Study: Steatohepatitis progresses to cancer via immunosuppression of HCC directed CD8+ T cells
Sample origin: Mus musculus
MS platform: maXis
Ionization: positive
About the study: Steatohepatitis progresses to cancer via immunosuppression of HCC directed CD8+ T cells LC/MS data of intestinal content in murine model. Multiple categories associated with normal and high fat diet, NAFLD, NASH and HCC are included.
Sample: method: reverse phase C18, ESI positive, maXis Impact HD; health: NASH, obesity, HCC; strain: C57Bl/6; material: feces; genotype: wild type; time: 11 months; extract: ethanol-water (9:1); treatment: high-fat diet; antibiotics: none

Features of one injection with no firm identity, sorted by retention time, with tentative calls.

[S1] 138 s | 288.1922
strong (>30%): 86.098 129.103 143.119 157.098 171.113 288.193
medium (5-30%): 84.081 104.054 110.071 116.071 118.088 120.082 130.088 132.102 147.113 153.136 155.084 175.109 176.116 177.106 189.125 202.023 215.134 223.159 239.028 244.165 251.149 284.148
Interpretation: The ion is C13H26N3O4+. This scan alone may not settle the call.

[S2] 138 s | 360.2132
strong (>30%): 86.098 118.088 197.129 [C10H17N2O2+] 201.124 [C9H17N2O3+] 215.139 [C10H19N2O3+] 242.150 [C11H20N3O3+] 243.135 [C11H19N2O4+] 358.216 360.211 [C16H30N3O6+ precursor]
medium (5-30%): 87.102 101.074 116.070 [C5H10NO2+] 120.081 [C8H10N+] 129.067 [C5H9N2O2+] 131.118 [C6H15N2O+] 156.103 [C8H14NO2+] 159.092 [C10H11N2+] 175.120 183.112 185.165 [C10H21N2O+] 214.156 [C10H20N3O2+] 228.134 229.119 [C10H17N2O4+] 244.162 246.149 [C15H20NO2+] 342.199 357.182 358.702
Interpretation: Tentative composition C16H30N3O6+. Confidence 0.80.
Structure candidates for C16H29N3O6 [M+H]+, most likely first: CC(=O)NC(CO)C(=O)NC(CC(C)C)C(=O)NC(C(=O)O)C(C)C (0.14); Ile-Glu-Val, CCC(C)C(N)C(=O)NC(CCC(=O)O)C(=O)NC(C(=O)O)C(C)C (0.14); Leu-Glu-Val, CC(C)CC(N)C(=O)NC(CCC(=O)O)C(=O)NC(C(=O)O)C(C)C (0.08); Glu-Ile-Val, CCC(C)C(NC(=O)C(N)CCC(=O)O)C(=O)NC(C(=O)O)C(C)C (0.05); Glu-Leu-Val, CC(C)CC(NC(=O)C(N)CCC(=O)O)C(=O)NC(C(=O)O)C(C)C (0.03); none of these (0.56)

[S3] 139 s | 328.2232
strong (>30%): 215.140 [C10H19N2O3+] 229.154 [C11H21N2O3+] 328.223 [C16H30N3O4+ precursor]
medium (5-30%): 86.098 116.073 120.080 [C8H10N+] 129.107 169.133 197.131 211.142 230.160
weak (<5%): 83.065 110.076 132.104 136.077 143.122 157.132 171.113 [C8H15N2O2+] 175.120 183.148 201.126 216.138 235.117 260.201 283.147 318.179 326.161 326.698
Interpretation: Likely formula C16H29N3O4 ([M+H]+, ion C16H30N3O4+). This scan alone may not settle the call. Confidence 0.93.

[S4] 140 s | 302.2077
strong (>30%): 86.098 157.134 [C8H17N2O+] 185.129 [C9H17N2O2+]
medium (5-30%): 118.085 158.137 171.112 186.130 231.172 302.207 [C14H28N3O4+ precursor]
weak (<5%): 87.101 129.104 132.101 136.076 143.119 189.125 203.136 232.168 260.201 284.199
Interpretation: Likely formula C14H27N3O4 ([M+H]+, ion C14H28N3O4+). This scan alone may not settle the call. Confidence 0.70.
Structure candidates for C14H27N3O4 [M+H]+, most likely first: CC(C)CC(N)C(=O)NCC(=O)NC(CC(C)C)C(=O)O (0.05); Gly-Leu-Leu, CC(C)CC(NC(=O)C(CC(C)C)NC(=O)CN)C(=O)O (0.04); Gly-Leu-Ile, CCC(C)C(NC(=O)C(CC(C)C)NC(=O)CN)C(=O)O (0.04); Gly-Ile-Leu, CCC(C)C(NC(=O)CN)C(=O)NC(CC(C)C)C(=O)O (0.03); none of these (0.84)

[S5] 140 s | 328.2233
strong (>30%): 229.155 [C11H21N2O3+] 328.223 [C16H30N3O4+ precursor]
medium (5-30%): 84.083 86.097 [C5H12N+] 88.042 110.073 116.075 120.081 [C8H10N+] 129.105 130.090 136.076 [C8H10NO+] 143.116 147.116 169.133 [C9H17N2O+] 170.061 [C11H8NO+] 171.111 175.118 183.149 [C10H19N2O+] 197.127 199.183 201.122 215.140 [C10H19N2O3+] 222.138 229.124 230.159 244.165 [C11H22N3O3+] 272.175 311.206
Interpretation: Tentatively Ile-Pro-Val, CCC(C)C(N)C(=O)N1CCCC1C(=O)NC(C(=O)O)C(C)C or a related isomer (C16H29N3O4, [M+H]+). Confidence 0.51.
Structure candidates for C16H29N3O4 [M+H]+, most likely first: CCC(C)C(NC(=O)C1CCCN1C(=O)C(N)C(C)C)C(=O)O (0.24); Diprotin B, CC(C)CC(NC(=O)C1CCCN1C(=O)C(N)C(C)C)C(=O)O (0.17); Ile-Pro-Val, CCC(C)C(N)C(=O)N1CCCC1C(=O)NC(C(=O)O)C(C)C (0.07); none of these (0.52)

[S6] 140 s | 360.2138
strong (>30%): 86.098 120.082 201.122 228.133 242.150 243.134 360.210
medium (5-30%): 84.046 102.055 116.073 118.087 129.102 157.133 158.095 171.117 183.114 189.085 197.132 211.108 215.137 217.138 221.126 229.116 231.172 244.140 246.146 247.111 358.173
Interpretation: Precursor loses C5H7NO3 to 231.172. Small ions: 118.087 C5H12NO2+, 102.055 C4H8NO2+. No confident formula. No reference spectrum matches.

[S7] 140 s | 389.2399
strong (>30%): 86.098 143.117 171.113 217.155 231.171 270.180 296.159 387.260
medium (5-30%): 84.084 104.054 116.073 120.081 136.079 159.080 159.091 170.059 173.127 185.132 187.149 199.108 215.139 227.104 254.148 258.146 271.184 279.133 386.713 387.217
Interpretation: The ion is C17H33N4O6+. This scan alone may not settle the call.

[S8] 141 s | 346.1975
strong (>30%): 86.097 [C5H12N+] 173.129 [C8H17N2O2+] 201.124 [C9H17N2O3+] 203.122 229.121 [C13H15N3O+•] 231.116 244.166 [C11H22N3O3+] 346.196 [C15H28N3O6+ precursor]
medium (5-30%): 84.046 116.072 [C5H10NO2+] 120.084 127.085 129.099 132.104 143.121 147.115 158.096 169.097 [C8H13N2O2+] 175.111 187.107 187.143 202.135 [C12H16N3+] 215.102 [C9H15N2O4+] 215.139 [C10H19N2O3+] 226.153 247.134 335.708 344.136
Interpretation: Likely formula C15H27N3O6 ([M+H]+, ion C15H28N3O6+). This scan alone may not settle the call. Confidence 0.92.

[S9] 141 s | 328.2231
strong (>30%): 86.098 143.120 213.160 [C11H21N2O2+] 229.156 [C11H21N2O3+] 328.223 [C16H30N3O4+ precursor]
medium (5-30%): 84.048 110.074 118.087 [C5H12NO2+] 120.082 [C8H10N+] 129.101 132.103 [C6H14NO2+] 136.074 147.112 157.103 171.113 [C8H15N2O2+] 173.131 183.148 185.166 [C10H21N2O+] 197.129 [C10H17N2O2+] 198.118 201.123 [C9H17N2O3+] 206.031 211.144 [C11H19N2O2+] 215.140 [C10H19N2O3+] 230.161 263.101 323.700 326.191
Interpretation: Likely formula C16H29N3O4 ([M+H]+, ion C16H30N3O4+). Class: Carboxylic acids and derivatives. Confidence 0.77.
Structure candidates for C16H29N3O4 [M+H]+, most likely first: CCC(C)C(NC(=O)C1CCCN1C(=O)C(N)C(C)C)C(=O)O (0.14); Diprotin B, CC(C)CC(NC(=O)C1CCCN1C(=O)C(N)C(C)C)C(=O)O (0.06); none of these (0.80)

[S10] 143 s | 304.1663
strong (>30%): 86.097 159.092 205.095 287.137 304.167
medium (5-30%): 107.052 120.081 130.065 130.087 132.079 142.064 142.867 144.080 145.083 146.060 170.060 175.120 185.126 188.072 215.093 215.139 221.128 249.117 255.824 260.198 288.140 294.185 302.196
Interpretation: Tentative composition C16H22N3O3+. This scan alone may not settle the call.

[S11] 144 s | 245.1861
strong (>30%): 86.098 [C5H12N+] 245.186 [C12H25N2O3+ precursor]
medium (5-30%): 132.102 [C6H14NO2+] 199.180
weak (<5%): 87.101 120.083 143.121 227.173
Interpretation: Likely formula C12H24N2O3 ([M+H]+, ion C12H25N2O3+). This scan alone may not settle the call. Confidence 0.87.
Structure candidates for C12H24N2O3 [M+H]+, most likely first: Leucylleucine, CC(C)CC(N)C(=O)NC(CC(C)C)C(=O)O (0.22); H-Leu-Ile-OH, CCC(C)C(NC(=O)C(N)CC(C)C)C(=O)O (0.03); H-Ile-Leu-OH, CCC(C)C(N)C(=O)NC(CC(C)C)C(=O)O (0.03); none of these (0.72)

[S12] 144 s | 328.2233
strong (>30%): 215.140 [C10H19N2O3+] 328.223 [C16H30N3O4+ precursor]
medium (5-30%): 86.098 120.081 [C8H10N+] 136.076 [C8H10NO+] 169.134 [C9H17N2O+] 183.150 [C10H19N2O+] 197.129 [C10H17N2O2+] 211.146 213.161 [C11H21N2O2+] 216.144 229.154 [C11H21N2O3+]
weak (<5%): 104.054 116.068 129.102 130.089 137.080 175.120 198.111 201.123 212.149 213.121 214.163 215.089 262.136 274.154 326.206 326.690
Interpretation: Tentatively Ile-Pro-Val, CCC(C)C(N)C(=O)N1CCCC1C(=O)NC(C(=O)O)C(C)C or a related isomer (C16H29N3O4, [M+H]+). Confidence 0.51.
Structure candidates for C16H29N3O4 [M+H]+, most likely first: Ile-Pro-Val, CCC(C)C(N)C(=O)N1CCCC1C(=O)NC(C(=O)O)C(C)C (0.14); Leu-Pro-Val, CC(C)CC(N)C(=O)N1CCCC1C(=O)NC(C(=O)O)C(C)C (0.06); Leu-Val-Pro, CC(C)CC(N)C(=O)NC(C(=O)N1CCCC1C(=O)O)C(C)C (0.03); none of these (0.77)

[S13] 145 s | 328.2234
strong (>30%): 213.159 215.139 [C10H19N2O3+] 328.224 [C16H30N3O4+ precursor]
medium (5-30%): 86.098 [C5H12N+] 118.089 132.104 183.150 [C10H19N2O+] 185.164 197.128 211.145 [C11H19N2O2+] 229.158 [C14H19N3+•] 231.170 [C11H23N2O3+]
weak (<5%): 84.049 87.100 100.075 [C5H10NO+] 110.071 [C5H8N3+] 116.071 [C5H10NO2+] 120.082 129.102 [C6H13N2O+] 130.087 [C6H12NO2+] 169.131 175.120 213.126 215.102 216.141 230.158 244.166 [C11H22N3O3+] 319.700
Interpretation: Likely formula C16H29N3O4 ([M+H]+, ion C16H30N3O4+). This scan alone may not settle the call. Confidence 0.93.

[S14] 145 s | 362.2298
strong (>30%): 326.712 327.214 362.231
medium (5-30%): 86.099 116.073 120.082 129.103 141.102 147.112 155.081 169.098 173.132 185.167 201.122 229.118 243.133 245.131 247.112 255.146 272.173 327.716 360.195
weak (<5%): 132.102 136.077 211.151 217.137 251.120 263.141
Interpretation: Small ions: 141.102 C7H13N2O+, 129.103 C6H13N2O+. No confident formula. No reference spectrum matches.

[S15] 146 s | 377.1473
strong (>30%): 243.089 [C12H11N4O2+] 377.145 [C17H21N4O6+ precursor]
medium (5-30%): 86.099 120.082 [C8H10N+] 143.117 [C7H15N2O+] 172.089 [C12H12O+•] 198.067 [C11H8N3O+] 244.092
weak (<5%): 110.072 [C5H8N3+] 116.071 [C5H10NO2+] 118.090 130.064 130.091 136.077 199.180 200.081 201.132 205.117 216.077 [C11H10N3O2+] 226.131 227.178 229.120 244.167 258.161 357.212 359.145 375.161 375.215
Interpretation: [M+H]+ of C17H20N4O6; best candidate, uncertain: Riboflavin, Cc1cc2nc3c(=O)[nH]c(=O)nc-3n(CC(O)C(O)C(O)CO)c2cc1C. Confidence 0.56.
Structure candidates for C17H20N4O6 [M+H]+, most likely first: Riboflavin, Cc1cc2nc3c(=O)[nH]c(=O)nc-3n(CC(O)C(O)C(O)CO)c2cc1C (0.56); Cc1ccc2c(nc3c(=O)[nH]c(=O)nc-3n2CC(O)C(O)C(O)CO)c1C (0.07); none of these (0.37)

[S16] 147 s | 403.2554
strong (>30%): 86.099 116.071 [C5H10NO2+] 129.103 [C6H13N2O+] 143.119 [C7H15N2O+] 157.135 [C8H17N2O+] 185.128 219.134 [C9H19N2O4+] 233.149 [C10H21N2O4+] 284.197 [C14H26N3O3+] 385.245 [C18H33N4O5+] 403.256 [C18H35N4O6+ precursor]
medium (5-30%): 120.081 [C8H10N+] 147.112 171.112 173.128 187.055 189.124 [C8H17N2O3+] 199.176 201.124 [C9H17N2O3+] 203.140 [C9H19N2O3+] 215.140 [C10H19N2O3+] 243.126 [C15H17NO2+•] 249.130 286.121 286.174 314.208 [C15H28N3O4+] 400.738 401.208
Interpretation: Likely formula C18H34N4O6 ([M+H]+, ion C18H35N4O6+). Confidence 0.94.

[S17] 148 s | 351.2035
strong (>30%): 86.098 120.081 [C8H10N+] 123.056 [C6H7N2O+] 233.164 236.140 [C12H18N3O2+] 261.158 351.205 [C17H27N4O4+ precursor]
medium (5-30%): 84.080 110.073 116.071 [C5H10NO2+] 121.085 129.102 [C6H13N2O+] 130.083 132.102 [C6H14NO2+] 136.077 147.113 [C6H15N2O2+] 155.083 171.115 183.113 [C9H15N2O2+] 185.129 [C9H17N2O2+] 187.108 [C8H15N2O3+] 201.124 [C9H17N2O3+] 203.138 208.145 [C11H18N3O+] 213.165 229.119 [C10H17N2O4+] 260.148 260.201 [C15H24N4+•]
Interpretation: Likely formula C17H26N4O4 ([M+H]+, ion C17H27N4O4+). This scan alone may not settle the call. Confidence 0.73.

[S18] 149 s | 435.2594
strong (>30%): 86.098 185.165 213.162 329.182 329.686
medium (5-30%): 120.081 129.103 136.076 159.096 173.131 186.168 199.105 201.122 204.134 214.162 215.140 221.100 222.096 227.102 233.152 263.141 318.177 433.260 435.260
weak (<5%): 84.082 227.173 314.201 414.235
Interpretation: Small ions: 136.076 C8H10NO+, 120.081 C8H10N+. No confident formula. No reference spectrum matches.

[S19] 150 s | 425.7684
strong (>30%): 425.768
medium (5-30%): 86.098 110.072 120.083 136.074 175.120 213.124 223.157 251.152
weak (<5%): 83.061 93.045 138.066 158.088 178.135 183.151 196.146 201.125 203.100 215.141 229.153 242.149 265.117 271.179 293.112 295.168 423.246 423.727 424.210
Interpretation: Small ions: 138.066 C6H8N3O+, 93.045 C5H5N2+, 83.061 C4H7N2+. No confident formula. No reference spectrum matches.
